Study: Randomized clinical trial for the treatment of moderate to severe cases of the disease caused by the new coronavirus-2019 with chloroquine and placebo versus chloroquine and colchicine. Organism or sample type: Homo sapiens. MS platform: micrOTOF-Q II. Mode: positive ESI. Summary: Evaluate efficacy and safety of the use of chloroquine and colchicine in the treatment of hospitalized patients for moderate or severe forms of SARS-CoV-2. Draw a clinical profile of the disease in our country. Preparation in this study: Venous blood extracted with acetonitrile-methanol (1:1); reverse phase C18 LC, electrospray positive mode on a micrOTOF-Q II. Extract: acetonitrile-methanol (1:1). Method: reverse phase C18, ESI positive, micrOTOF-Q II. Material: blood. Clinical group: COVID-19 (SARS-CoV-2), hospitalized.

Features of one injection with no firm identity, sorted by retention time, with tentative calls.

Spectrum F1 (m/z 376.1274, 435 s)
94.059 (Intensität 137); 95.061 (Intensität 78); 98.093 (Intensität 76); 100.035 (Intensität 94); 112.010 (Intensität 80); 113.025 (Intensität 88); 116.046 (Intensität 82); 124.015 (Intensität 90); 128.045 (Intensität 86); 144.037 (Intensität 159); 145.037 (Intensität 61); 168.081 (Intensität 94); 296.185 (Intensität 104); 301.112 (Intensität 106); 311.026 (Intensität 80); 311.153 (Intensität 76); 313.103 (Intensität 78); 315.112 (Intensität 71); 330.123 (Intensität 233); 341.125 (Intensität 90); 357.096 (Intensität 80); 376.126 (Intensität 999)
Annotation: Precursor loses CH2O2 to 330.123. Low-mass fragments fit 95.061 C5H7N2+.

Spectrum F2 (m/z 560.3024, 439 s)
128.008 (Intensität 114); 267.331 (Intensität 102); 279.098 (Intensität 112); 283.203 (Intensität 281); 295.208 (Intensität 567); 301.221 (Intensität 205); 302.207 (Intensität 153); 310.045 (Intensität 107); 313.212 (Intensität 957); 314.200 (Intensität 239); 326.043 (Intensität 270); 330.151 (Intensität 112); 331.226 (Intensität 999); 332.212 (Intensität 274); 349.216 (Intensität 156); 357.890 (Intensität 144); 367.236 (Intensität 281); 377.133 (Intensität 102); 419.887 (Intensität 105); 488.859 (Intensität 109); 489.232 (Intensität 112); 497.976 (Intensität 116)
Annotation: Best ion formula, uncertain: C27H46NO11+. A better scan would help confirm this. Estimated probability 0.69.

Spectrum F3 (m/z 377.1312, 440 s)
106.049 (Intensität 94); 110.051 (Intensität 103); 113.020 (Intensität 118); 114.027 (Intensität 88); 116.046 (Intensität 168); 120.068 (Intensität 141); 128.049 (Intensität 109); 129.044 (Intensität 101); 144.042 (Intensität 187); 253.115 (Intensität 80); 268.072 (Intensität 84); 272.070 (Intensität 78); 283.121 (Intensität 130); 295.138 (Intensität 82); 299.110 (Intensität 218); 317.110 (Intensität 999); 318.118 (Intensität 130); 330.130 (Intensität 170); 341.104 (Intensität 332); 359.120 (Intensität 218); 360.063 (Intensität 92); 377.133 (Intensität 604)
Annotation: Precursor loses H2O to 359.120, C2H4O2 to 317.110. Low-mass fragments fit 106.049 C3H8NO3+. Tentative formulas, best first: C19H19F2N2O4+ (score 0.27, explains 96%).

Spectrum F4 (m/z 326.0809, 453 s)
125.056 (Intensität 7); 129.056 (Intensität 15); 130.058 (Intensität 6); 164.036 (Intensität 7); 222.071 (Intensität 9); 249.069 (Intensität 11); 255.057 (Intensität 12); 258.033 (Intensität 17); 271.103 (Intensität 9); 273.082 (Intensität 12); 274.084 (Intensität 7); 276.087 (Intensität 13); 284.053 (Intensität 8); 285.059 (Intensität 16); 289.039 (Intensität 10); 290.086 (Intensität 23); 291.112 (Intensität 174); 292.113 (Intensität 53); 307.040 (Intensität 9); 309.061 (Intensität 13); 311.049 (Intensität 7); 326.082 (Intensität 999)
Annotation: The ion is C18H14ClFN3+. A better scan would help confirm this.

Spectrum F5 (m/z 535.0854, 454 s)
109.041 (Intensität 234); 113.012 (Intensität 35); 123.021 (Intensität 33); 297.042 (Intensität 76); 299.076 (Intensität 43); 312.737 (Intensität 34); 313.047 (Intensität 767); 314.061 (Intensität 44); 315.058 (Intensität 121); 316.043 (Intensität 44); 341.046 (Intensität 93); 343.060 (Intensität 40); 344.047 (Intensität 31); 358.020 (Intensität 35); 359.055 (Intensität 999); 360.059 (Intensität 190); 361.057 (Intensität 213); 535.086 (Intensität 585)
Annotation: Precursor loses C6H8O6 to 359.055. Best ion formula, uncertain: C24H21ClFN2O9+.

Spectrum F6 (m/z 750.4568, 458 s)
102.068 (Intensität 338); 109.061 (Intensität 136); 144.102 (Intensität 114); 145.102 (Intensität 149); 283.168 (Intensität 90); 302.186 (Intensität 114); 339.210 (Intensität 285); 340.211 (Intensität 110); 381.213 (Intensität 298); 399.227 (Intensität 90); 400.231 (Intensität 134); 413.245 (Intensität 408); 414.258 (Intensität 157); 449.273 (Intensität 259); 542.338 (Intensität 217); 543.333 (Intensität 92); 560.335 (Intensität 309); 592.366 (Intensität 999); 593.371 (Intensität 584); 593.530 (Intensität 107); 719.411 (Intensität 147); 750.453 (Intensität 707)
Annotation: Precursor loses CH5N to 719.411. Tentative formulas, best first: C44H64NO9+ (score 0.10, explains 93%).

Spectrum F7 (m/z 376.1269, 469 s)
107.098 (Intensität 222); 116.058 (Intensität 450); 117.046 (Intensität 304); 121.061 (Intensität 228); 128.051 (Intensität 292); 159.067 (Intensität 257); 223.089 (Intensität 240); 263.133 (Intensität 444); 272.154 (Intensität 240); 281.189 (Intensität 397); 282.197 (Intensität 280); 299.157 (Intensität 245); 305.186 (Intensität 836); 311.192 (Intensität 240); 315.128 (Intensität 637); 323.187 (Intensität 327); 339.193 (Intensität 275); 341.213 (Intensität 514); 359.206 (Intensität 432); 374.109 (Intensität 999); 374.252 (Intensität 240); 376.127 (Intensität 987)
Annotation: Unassigned.

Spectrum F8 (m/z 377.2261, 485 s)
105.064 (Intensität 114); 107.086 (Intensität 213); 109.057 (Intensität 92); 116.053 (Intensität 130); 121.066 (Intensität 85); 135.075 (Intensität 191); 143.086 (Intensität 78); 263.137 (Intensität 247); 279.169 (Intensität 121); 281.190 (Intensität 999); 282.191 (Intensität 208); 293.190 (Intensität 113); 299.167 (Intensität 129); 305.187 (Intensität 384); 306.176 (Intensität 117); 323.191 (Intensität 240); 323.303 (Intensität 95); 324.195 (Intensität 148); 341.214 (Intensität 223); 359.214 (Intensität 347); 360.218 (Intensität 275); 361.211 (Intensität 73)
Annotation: Precursor loses H2O to 359.214. Low-mass fragments fit 107.086 C8H11+.

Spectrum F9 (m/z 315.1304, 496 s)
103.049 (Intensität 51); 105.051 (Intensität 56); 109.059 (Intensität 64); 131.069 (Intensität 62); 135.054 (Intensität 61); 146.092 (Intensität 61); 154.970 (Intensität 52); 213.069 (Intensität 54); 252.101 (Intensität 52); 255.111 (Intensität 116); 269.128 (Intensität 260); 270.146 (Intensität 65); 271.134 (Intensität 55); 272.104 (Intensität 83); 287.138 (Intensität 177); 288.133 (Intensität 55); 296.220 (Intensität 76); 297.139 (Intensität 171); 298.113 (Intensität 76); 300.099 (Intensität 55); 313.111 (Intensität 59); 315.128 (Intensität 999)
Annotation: Precursor loses C2H4O2 to 255.111.

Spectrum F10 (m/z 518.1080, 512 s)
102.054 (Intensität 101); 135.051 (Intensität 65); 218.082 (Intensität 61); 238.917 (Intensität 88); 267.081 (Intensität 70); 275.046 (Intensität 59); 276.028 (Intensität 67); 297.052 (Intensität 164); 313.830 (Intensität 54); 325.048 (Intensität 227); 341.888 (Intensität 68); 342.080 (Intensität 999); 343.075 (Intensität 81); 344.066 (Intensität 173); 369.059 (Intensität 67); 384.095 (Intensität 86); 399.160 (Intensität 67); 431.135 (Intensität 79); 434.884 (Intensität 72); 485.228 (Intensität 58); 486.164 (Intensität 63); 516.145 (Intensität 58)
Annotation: Precursor loses C6H8O6 to 342.080. Low-mass fragments fit 102.054 C4H8NO2+.

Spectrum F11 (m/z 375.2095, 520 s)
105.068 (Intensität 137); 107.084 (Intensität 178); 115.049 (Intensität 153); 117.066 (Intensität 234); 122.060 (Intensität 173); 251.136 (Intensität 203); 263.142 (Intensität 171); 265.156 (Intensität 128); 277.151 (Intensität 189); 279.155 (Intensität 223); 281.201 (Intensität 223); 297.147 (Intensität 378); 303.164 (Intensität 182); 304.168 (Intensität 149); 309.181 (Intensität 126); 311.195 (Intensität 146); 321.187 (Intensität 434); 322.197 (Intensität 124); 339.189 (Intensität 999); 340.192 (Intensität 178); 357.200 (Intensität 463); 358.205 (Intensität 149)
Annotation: Precursor loses H2O to 357.200, 2 H2O to 339.189, CH2O2 + H2O to 311.195. Tentative formulas, best first: C21H28FN2O3+ (score 0.49, explains 88%).

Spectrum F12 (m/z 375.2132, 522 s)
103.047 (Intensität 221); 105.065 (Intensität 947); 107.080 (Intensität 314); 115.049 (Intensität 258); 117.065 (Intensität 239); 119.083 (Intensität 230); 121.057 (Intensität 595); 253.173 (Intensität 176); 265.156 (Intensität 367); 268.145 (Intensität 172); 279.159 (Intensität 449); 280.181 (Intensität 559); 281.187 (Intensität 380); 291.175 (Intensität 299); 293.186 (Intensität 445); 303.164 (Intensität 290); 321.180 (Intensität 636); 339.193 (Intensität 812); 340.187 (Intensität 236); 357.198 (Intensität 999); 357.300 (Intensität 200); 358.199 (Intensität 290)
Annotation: Precursor loses 2 H2O to 339.193, 3 H2O to 321.180. The ion is C22H31O5+. A better scan would help confirm this. Some main peaks are unassigned, so the spectrum may be mixed.

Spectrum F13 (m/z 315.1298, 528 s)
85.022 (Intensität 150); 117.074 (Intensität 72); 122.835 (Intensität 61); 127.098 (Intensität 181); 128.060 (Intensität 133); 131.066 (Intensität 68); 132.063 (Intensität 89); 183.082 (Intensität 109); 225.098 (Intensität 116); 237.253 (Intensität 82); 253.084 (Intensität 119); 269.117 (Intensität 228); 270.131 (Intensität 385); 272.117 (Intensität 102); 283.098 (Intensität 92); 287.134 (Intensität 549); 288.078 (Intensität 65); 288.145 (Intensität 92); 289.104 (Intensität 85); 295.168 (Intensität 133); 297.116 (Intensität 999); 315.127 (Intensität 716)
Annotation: Precursor loses CO to 287.134. Low-mass fragments fit 132.063 C5H10NO3+.

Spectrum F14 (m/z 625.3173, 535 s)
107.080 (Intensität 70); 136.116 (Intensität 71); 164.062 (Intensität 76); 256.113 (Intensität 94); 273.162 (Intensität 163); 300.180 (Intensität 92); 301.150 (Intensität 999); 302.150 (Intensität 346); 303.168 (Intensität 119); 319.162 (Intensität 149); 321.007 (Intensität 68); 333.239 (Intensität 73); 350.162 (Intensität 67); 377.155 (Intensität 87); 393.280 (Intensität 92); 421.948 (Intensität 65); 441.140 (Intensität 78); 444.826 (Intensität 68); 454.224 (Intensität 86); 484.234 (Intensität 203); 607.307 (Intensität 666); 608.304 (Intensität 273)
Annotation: Precursor loses H2O to 607.307. Low-mass fragments fit 107.080 C3H11N2O2+.

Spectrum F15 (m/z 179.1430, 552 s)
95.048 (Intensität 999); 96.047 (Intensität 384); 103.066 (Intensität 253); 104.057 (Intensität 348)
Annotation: Ion C12H19O+, likely [M+H]+ of C12H18O; structure open. Estimated probability 0.88.
Ranked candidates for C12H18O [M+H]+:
  Propofol, CC(C)c1cccc(C(C)C)c1O 32%
  other 68%

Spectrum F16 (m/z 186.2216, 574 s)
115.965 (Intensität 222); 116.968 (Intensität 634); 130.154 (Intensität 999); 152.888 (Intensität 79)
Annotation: Best ion formula, uncertain: C12H28N+. Some main peaks are unassigned, so the spectrum may be mixed.

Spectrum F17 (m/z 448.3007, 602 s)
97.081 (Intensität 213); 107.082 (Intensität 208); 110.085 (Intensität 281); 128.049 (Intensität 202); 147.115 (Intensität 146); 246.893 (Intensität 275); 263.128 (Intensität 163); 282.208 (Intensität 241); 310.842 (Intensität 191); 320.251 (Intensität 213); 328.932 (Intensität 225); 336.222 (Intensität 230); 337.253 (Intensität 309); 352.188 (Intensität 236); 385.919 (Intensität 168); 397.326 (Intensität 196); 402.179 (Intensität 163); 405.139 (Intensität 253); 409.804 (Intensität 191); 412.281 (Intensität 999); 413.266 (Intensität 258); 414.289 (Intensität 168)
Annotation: Precursor loses H2O + NH3 to 413.266, 2 H2O to 412.281. Low-mass fragments fit 128.049 C9H6N+.

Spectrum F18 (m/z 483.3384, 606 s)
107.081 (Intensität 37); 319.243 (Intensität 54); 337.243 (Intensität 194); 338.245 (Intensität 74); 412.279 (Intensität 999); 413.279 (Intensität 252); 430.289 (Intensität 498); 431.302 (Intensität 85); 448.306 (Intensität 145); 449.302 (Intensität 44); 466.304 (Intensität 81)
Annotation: Best ion formula, uncertain: C26H47N2O6+. Another ion of the same compound would help confirm this. Estimated probability 0.66.

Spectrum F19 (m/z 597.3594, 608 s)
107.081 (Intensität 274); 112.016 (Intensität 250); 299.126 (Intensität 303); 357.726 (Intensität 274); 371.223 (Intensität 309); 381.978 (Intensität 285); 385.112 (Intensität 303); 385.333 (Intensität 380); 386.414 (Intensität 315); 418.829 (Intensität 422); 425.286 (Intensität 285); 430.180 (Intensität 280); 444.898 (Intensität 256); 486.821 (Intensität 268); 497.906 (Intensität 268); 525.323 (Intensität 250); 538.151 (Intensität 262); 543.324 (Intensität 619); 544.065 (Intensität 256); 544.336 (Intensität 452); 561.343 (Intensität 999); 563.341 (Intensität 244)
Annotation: Precursor loses 2 H2O to 561.343. Best ion formula, uncertain: C32H53O10+. A better scan would help confirm this. Some main peaks are unassigned, so the spectrum may be mixed.

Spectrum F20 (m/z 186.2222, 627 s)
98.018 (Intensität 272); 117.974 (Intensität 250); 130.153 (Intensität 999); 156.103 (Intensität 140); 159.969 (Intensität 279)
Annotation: Best ion formula, uncertain: C12H28N+. Some main peaks are unassigned, so the spectrum may be mixed.

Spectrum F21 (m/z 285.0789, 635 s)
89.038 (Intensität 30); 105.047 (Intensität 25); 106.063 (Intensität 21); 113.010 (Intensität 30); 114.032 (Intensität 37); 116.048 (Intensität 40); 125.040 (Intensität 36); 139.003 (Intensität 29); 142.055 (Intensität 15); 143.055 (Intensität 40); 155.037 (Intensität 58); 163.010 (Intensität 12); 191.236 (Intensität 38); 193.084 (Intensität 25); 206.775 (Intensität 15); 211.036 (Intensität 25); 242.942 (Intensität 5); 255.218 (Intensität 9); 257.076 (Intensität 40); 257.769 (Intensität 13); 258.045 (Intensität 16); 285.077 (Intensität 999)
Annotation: The ion is C16H14ClN2O+. A better scan would help confirm this.

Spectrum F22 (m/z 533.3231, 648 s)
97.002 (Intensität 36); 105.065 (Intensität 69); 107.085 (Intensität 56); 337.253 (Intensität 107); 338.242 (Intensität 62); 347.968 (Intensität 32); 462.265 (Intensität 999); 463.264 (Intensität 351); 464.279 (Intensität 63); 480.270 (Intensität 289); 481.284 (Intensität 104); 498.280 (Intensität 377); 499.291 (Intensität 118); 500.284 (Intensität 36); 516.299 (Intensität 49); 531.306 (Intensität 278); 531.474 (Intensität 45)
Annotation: Fragment formulas: 463.264 C25H39N2O4S+, 462.265 C26H40NO4S+. [M+NH4]+ of C26H45NO7S; a weak lead is Taurocholic acid, CC(CCC(=O)NCCS(=O)(=O)O)C1CCC2C3C(O)CC4CC(O)CCC4(C)C3CC(O)C12C or something close to it. Likely class: Steroids and steroid derivatives. Estimated probability 0.66.
Ranked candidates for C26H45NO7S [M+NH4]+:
  Taurocholic acid, CC(CCC(=O)NCCS(=O)(=O)O)C1CCC2C3C(O)CC4CC(O)CCC4(C)C3CC(O)C12C 17%
  CC(CCC(=O)NCCS(=O)(=O)O)C1CCC2C3C(O)CC4CC(O)CCC4(C)C3(O)CCC12C 9%
  CC(CCC(=O)NCCS(=O)(=O)O)C1CCC2C3CC(O)C4CC(O)CCC4(C)C3CC(O)C12C 5%
  other 69%
